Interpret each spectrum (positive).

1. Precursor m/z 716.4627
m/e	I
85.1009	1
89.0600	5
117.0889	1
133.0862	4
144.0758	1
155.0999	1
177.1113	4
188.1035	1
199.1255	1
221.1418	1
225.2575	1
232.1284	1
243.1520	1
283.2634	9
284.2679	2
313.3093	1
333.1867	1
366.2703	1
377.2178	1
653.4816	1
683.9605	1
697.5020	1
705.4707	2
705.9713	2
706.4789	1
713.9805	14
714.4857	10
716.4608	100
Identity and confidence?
Best ion formula, uncertain: C34H70NO12S+. This scan alone may not settle the call. RT = 7.4 min

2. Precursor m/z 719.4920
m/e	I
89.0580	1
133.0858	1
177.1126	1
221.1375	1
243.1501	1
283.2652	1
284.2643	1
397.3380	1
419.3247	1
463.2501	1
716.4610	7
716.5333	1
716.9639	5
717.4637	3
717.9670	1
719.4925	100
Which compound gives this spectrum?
Best ion formula, uncertain: C36H72NaO12+. RT = 7.3 min

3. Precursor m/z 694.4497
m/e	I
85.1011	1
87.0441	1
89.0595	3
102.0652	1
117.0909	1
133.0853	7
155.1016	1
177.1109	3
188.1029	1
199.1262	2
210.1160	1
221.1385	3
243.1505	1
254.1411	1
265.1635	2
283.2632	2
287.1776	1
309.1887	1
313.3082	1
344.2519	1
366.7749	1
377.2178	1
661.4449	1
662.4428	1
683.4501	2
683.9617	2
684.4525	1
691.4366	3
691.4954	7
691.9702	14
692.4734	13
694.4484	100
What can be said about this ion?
Low-mass fragments fit 117.0909 C6H13O2+, 89.0595 C4H9O2+, 87.0441 C4H7O2+, 85.1011 C6H13+. No confident formula. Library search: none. RT = 7.4 min

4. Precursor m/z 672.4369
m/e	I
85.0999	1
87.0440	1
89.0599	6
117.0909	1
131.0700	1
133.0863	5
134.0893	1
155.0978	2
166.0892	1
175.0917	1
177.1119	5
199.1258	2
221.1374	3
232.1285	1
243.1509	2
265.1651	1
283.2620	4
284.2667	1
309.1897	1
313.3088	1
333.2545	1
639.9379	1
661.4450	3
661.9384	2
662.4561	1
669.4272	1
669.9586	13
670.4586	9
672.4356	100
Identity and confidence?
Low-mass fragments fit 133.0863 C6H13O3+, 131.0700 C6H11O3+, 117.0909 C6H13O2+, 89.0599 C4H9O2+, 87.0440 C4H7O2+. No confident formula. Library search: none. RT = 7.4 min

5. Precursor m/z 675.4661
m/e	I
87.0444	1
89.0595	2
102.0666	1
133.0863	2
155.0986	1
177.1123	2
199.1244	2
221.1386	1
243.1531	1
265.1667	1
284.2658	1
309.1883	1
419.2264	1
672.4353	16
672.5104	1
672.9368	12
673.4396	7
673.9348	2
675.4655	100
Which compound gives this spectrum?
Best ion formula, uncertain: C34H68NaO11+. RT = 7.4 min

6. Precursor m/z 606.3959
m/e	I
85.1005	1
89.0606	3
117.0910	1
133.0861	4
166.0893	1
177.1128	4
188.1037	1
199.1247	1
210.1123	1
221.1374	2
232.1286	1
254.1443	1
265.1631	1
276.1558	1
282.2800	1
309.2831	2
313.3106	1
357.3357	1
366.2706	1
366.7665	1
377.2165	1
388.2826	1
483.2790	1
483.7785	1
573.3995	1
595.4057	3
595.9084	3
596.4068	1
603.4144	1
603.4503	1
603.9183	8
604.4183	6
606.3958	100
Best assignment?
Low-mass fragments fit 133.0861 C6H13O3+, 117.0910 C6H13O2+, 85.1005 C6H13+. No confident formula. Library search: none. RT = 7.5 min

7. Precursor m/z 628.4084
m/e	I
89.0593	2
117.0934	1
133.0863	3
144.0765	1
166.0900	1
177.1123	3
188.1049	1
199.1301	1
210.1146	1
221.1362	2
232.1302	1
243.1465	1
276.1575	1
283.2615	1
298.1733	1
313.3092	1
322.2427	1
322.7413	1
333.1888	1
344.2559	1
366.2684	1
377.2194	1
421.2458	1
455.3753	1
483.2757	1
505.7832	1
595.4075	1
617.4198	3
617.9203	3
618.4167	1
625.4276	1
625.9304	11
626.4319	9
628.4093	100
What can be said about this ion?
Best ion formula, uncertain: C30H62NO10S+. This scan alone may not settle the call. RT = 7.5 min

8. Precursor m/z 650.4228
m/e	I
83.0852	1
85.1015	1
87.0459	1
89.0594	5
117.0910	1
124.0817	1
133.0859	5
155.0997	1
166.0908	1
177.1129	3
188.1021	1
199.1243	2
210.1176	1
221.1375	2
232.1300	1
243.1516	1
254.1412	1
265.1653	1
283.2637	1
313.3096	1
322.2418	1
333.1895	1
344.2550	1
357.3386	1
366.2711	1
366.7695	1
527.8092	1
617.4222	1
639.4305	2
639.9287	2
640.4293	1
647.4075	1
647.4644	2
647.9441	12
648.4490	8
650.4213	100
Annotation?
Low-mass fragments fit 133.0859 C6H13O3+, 117.0910 C6H13O2+, 89.0594 C4H9O2+. No confident formula. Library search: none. RT = 7.4 min

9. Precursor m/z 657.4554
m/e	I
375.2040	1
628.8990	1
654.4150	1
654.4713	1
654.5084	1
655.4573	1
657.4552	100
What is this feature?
Best ion formula, uncertain: C34H66NaO10+. This scan alone may not settle the call. RT = 7.5 min

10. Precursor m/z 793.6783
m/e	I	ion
113.0711	2
114.0546	13	C5H8NO2+
131.0813	48	C5H11N2O2+
132.0838	3
310.3097	1
397.3424	100	C23H45N2O3+
398.3459	27
399.3499	4
790.4880	1
What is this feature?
Best ion formula, uncertain: C46H89N4O6+. Another ion of the same compound would help confirm this. Estimated probability 0.67. RT = 7.3 min

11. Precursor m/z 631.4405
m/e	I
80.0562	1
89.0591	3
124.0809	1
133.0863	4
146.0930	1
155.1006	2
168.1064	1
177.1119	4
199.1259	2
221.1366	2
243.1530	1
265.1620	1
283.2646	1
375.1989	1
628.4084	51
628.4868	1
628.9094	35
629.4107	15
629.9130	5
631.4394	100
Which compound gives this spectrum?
Best ion formula, uncertain: C32H64NaO10+. Some main peaks are unassigned, so the spectrum may be mixed. RT = 7.4 min

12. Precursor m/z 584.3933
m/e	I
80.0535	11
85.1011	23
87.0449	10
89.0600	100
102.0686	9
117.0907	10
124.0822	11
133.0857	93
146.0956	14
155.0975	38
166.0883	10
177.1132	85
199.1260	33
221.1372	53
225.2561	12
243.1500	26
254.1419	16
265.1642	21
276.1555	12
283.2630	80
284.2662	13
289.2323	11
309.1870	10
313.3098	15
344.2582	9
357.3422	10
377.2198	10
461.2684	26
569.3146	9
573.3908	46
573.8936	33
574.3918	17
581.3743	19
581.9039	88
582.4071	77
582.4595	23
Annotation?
Low-mass fragments fit 146.0956 C10H12N+, 133.0857 C6H13O3+, 117.0907 C6H13O2+, 89.0600 C4H9O2+, 85.1011 C6H13+. No confident formula. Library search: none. RT = 7.4 min

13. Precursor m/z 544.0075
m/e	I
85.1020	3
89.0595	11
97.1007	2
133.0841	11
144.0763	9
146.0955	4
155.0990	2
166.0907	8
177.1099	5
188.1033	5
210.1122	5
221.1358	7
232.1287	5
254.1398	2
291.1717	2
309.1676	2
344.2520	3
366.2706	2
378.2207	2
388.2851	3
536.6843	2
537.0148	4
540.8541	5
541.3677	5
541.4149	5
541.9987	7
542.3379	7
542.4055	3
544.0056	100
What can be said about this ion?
Low-mass fragments fit 146.0955 C10H12N+, 144.0763 C5H10N3O2+, 97.1007 C7H13+, 89.0595 C4H9O2+. No confident formula. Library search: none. RT = 7.3 min

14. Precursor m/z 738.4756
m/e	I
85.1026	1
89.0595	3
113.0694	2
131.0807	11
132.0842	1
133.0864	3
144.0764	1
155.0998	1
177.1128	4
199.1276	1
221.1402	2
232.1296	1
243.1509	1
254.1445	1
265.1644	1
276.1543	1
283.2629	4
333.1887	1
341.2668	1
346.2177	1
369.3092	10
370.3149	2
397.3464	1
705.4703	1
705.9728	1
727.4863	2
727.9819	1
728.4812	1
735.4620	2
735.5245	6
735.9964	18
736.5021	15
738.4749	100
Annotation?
Low-mass fragments fit 144.0764 C5H10N3O2+, 133.0864 C6H13O3+, 131.0807 C5H11N2O2+, 89.0595 C4H9O2+. No confident formula. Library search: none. RT = 7.3 min

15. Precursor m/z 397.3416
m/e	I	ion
113.0708	5	C5H9N2O+
114.0547	56	C5H8NO2+
115.0574	3
130.0975	1
131.0810	100	C5H11N2O2+
132.0847	6
310.3102	2
395.3738	1
397.3429	81	C23H45N2O3+ precursor
What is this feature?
Likely formula C23H44N2O3 ([M+H]+, ion C23H45N2O3+). Estimated probability 0.79. RT = 7.3 min.
Possible structures for C23H44N2O3 [M+H]+ (probability): 0.16 CCCCCCCCCCCCCCCCCC(=O)NCCN1CCOC1=O (in silico); 0.84 other
